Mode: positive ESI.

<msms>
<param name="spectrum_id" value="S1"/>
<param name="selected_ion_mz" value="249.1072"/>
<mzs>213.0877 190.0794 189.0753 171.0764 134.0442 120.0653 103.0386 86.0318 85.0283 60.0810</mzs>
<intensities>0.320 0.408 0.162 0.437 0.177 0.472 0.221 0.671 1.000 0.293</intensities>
<ann>"" "" "C8H13O5+ (CH4N2O lost)" "C7H11N2O3+ (C2H6O3 lost)" "C4H8NO4+" "C4H10NO3+" "C4H7O3+" "" "C4H5O2+" "C3H10N+"</ann>
</msms>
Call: Best ion formula, uncertain: C9H17N2O6+. tR 3.7 min.

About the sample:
Organism: Homo sapiens
Run details: material: meconium; method: LC-MS/MS positive, data-dependent MS2 setting IE2
Project: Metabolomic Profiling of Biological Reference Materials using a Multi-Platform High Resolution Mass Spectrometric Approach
